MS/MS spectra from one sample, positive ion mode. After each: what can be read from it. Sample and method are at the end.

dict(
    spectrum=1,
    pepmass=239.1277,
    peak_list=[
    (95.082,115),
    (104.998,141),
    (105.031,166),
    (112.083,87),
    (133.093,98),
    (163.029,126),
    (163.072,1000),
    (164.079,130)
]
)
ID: The ion is C13H19O4+. A better scan would help confirm this. Much of the strong signal is not assigned to this ion. Eluted at 3.5 min.

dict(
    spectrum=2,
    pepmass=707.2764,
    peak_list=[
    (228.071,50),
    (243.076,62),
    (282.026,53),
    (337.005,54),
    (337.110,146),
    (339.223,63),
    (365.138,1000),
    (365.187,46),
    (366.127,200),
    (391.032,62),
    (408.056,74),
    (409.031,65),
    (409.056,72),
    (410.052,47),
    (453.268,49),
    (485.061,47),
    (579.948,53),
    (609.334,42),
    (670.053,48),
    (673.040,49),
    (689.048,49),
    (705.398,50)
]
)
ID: Tentative composition C40H44NaO10+. This ion alone may not settle the call. Confidence 0.54. Eluted at 3.6 min.
Annotated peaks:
243.076 C16H12NaO+

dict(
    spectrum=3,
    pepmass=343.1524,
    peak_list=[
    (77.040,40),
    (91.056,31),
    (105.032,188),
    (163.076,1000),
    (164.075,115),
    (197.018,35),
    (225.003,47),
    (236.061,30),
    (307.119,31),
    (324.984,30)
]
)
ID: Likely Di(propylene glycol) dibenzoate, CC(COCC(C)OC(=O)c1ccccc1)OC(=O)c1ccccc1 or a close isomer (C20H22O5, [M+H]+). A better scan would help confirm this. Confidence 0.70. Eluted at 3.0 min.
Annotated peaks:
77.040 C6H5+
163.076 C10H11O2+
Candidates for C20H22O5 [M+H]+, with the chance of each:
Di(propylene glycol) dibenzoate, CC(COCC(C)OC(=O)c1ccccc1)OC(=O)c1ccccc1 (0.38)
2-(2-benzoyloxypropoxy)propyl benzoate, CC(COC(=O)c1ccccc1)OCC(C)OC(=O)c1ccccc1 (0.10)
3-(3-benzoyloxypropoxy)propyl benzoate, O=C(OCCCOCCCOC(=O)c1ccccc1)c1ccccc1 (0.06)
something else (0.46)

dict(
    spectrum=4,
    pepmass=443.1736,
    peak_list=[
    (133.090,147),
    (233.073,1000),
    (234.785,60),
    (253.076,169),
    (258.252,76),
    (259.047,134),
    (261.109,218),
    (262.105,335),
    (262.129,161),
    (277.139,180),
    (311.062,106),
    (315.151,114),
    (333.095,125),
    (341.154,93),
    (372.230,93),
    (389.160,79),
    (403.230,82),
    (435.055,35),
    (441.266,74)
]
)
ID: Formula candidates: C22H27N4O4S+, score 0.19. Eluted at 3.3 min.

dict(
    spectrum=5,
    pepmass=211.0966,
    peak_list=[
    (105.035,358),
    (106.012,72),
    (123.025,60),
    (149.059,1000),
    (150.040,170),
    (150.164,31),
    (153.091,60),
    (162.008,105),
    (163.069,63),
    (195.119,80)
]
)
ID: Likely 2-(2-Hydroxyethoxy)ethyl benzoate, O=C(OCCOCCO)c1ccccc1 (C11H14O4, [M+H]+). A better scan would help confirm this. Confidence 0.71. Eluted at 3.5 min.
Annotated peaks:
105.035 C7H5O+ benzoyl
149.059 C9H9O2+ (C2H6O2 lost)
153.091 C9H13O2+ (C2H2O2 lost)
Candidates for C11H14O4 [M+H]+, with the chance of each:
2-(2-Hydroxyethoxy)ethyl benzoate, O=C(OCCOCCO)c1ccccc1 (0.71)
something else (0.29)

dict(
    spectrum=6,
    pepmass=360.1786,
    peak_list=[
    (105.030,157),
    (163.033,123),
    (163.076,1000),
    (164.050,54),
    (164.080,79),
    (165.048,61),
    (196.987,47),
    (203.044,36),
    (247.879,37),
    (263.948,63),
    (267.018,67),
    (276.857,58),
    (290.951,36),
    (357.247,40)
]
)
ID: Tentative composition C20H26NO5+. A better scan would help confirm this. Confidence 0.88. Eluted at 3.5 min.
Annotated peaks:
163.076 C10H11O2+

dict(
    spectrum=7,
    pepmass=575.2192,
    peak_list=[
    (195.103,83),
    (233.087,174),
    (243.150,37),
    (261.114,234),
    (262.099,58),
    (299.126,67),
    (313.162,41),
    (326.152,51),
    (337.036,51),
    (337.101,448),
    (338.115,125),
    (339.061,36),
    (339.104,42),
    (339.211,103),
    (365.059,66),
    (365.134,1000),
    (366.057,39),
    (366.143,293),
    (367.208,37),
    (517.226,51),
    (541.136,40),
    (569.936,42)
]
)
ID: Ion C31H36NaO9+, likely [M+Na]+ of C31H36O9; structure open. Confidence 0.74. Eluted at 3.3 min.
Annotated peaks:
195.103 C11H15O3+
261.114 C15H17O4+
365.059 C18H14NaO7+
365.134 C20H22NaO5+
517.226 C31H33O7+ (H3NaO2 lost)

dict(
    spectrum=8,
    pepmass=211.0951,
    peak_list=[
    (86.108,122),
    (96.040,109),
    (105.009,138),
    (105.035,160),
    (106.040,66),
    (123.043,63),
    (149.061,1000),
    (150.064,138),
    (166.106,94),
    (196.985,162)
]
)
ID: Likely 2-(2-Hydroxyethoxy)ethyl benzoate, O=C(OCCOCCO)c1ccccc1 (C11H14O4, [M+H]+). Class: Benzene and substituted derivatives. Confidence 0.77. Eluted at 2.9 min.
Annotated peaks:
105.035 C7H5O+ benzoyl
123.043 C7H7O2+ (C4H8O2 lost)
149.061 C9H9O2+ (C2H6O2 lost)
Candidates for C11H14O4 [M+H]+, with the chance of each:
2-(2-Hydroxyethoxy)ethyl benzoate, O=C(OCCOCCO)c1ccccc1 (0.77)
something else (0.23)

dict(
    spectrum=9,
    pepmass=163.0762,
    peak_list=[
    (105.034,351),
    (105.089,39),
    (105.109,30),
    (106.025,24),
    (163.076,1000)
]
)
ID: Tentative composition C10H11O2+. Confidence 0.54. Eluted at 3.4 min.
Annotated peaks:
105.034 C7H5O+ (C3H6O lost)
163.076 precursor
Candidates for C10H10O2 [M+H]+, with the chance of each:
Allyl benzoate, C=CCOC(=O)c1ccccc1 (0.28)
something else (0.72)

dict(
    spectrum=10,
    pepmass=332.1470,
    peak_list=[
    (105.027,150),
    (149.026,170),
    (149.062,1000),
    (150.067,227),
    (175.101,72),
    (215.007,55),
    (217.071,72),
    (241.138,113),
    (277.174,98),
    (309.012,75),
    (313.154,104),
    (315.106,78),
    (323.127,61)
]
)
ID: Tentative composition C18H22NO5+. A better scan would help confirm this. Much of the strong signal is not assigned to this ion. Eluted at 3.1 min.

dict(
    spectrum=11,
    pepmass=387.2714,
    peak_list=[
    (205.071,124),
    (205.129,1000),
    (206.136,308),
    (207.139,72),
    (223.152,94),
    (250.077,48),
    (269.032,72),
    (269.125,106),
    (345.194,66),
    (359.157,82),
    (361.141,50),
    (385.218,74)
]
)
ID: The ion is C20H36N4NaO2+. A better scan would help confirm this. Confidence 0.95. Eluted at 3.3 min.
Annotated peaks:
205.129 C10H18N2NaO+
223.152 C9H20N4NaO+

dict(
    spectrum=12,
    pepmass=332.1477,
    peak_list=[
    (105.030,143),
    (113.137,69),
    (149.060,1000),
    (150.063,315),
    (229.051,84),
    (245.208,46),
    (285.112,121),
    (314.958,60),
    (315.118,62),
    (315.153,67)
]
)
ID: The ion is C18H22NO5+. A better scan would help confirm this. Confidence 0.92. Eluted at 3.6 min.
Annotated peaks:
149.060 C9H9O2+
229.051 C13H9O4+
285.112 C17H17O4+ (CH5NO lost)

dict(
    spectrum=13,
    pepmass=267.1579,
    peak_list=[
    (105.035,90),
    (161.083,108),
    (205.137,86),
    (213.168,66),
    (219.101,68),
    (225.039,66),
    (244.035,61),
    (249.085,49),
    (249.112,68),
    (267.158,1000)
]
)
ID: Tentative composition C15H23O4+. A better scan would help confirm this. Eluted at 3.0 min.

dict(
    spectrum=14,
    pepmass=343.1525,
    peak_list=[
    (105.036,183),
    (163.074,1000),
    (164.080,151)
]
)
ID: Likely Di(propylene glycol) dibenzoate, CC(COCC(C)OC(=O)c1ccccc1)OC(=O)c1ccccc1 or a close isomer (C20H22O5, [M+H]+). A better scan would help confirm this. Confidence 0.70. Eluted at 3.6 min.
Annotated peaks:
163.074 C10H11O2+
Candidates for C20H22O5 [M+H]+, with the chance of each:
Di(propylene glycol) dibenzoate, CC(COCC(C)OC(=O)c1ccccc1)OC(=O)c1ccccc1 (0.35)
2-(2-benzoyloxypropoxy)propyl benzoate, CC(COC(=O)c1ccccc1)OCC(C)OC(=O)c1ccccc1 (0.05)
3-(3-benzoyloxypropoxy)propyl benzoate, O=C(OCCCOCCCOC(=O)c1ccccc1)c1ccccc1 (0.03)
something else (0.57)

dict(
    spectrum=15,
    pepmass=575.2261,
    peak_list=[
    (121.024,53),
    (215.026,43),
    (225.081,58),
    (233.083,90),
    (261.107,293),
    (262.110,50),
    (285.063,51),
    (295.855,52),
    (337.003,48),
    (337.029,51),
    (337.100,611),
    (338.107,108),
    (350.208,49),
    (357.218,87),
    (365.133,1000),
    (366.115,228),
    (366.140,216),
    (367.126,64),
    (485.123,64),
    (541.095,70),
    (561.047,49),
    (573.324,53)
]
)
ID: Tentative composition C31H36NaO9+. A better scan would help confirm this. Much of the strong signal is not assigned to this ion. Eluted at 3.2 min.

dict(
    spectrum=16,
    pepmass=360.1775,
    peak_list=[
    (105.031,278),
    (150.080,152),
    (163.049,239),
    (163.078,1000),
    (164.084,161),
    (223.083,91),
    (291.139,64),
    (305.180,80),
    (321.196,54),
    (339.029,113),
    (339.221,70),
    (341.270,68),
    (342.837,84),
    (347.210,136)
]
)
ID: The ion is C20H26NO5+. A better scan would help confirm this. Much of the strong signal is not assigned to this ion. Eluted at 2.9 min.

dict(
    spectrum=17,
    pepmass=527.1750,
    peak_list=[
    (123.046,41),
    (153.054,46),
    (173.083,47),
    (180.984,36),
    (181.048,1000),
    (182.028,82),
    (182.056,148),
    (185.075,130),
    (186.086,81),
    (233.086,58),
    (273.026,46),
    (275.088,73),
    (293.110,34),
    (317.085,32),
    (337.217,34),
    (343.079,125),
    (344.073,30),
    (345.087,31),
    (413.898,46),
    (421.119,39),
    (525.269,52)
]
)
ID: Tentative composition C24H31O13+. A better scan would help confirm this. Much of the strong signal is not assigned to this ion. Eluted at 3.3 min.

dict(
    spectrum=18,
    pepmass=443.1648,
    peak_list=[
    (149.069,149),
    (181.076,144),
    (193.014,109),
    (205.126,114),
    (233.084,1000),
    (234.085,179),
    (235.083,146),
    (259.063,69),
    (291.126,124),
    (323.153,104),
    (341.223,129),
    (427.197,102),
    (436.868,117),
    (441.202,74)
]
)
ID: Tentative composition C22H28NaO8+. A better scan would help confirm this. Much of the strong signal is not assigned to this ion. Eluted at 3.3 min.

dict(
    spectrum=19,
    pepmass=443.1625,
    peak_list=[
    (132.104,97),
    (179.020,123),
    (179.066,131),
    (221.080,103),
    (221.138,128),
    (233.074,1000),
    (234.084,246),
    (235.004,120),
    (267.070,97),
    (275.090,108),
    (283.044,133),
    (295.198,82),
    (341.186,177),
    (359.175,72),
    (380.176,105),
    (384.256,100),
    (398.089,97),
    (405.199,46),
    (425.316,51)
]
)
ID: Tentative composition C22H28NaO8+. A better scan would help confirm this. Much of the strong signal is not assigned to this ion. Eluted at 3.7 min.

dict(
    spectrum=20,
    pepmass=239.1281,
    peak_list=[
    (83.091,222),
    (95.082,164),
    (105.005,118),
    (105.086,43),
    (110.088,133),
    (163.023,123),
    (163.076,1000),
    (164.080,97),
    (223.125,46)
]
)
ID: Ion C13H19O4+, likely [M+H]+ of C13H18O4; structure open. Class: Benzene and substituted derivatives. A better scan would help confirm this. Confidence 0.91. Eluted at 2.9 min.
Annotated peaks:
163.076 C10H11O2+ (C3H8O2 lost)

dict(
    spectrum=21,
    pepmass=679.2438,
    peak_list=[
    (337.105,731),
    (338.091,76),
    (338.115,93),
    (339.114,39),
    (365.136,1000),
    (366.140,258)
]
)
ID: Unassigned. Eluted at 3.4 min.

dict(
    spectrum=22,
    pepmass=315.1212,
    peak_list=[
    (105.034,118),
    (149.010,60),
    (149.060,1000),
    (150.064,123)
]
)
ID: Likely Diethylene glycol dibenzoate, O=C(OCCOCCOC(=O)c1ccccc1)c1ccccc1 (C18H18O5, [M+H]+). Confidence 0.84. Eluted at 3.5 min.
Annotated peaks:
105.034 C7H5O+ benzoyl
149.060 C9H9O2+
Candidates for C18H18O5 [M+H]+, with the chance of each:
Diethylene glycol dibenzoate, O=C(OCCOCCOC(=O)c1ccccc1)c1ccccc1 (0.84)
something else (0.16)

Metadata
MS platform: maXis
Run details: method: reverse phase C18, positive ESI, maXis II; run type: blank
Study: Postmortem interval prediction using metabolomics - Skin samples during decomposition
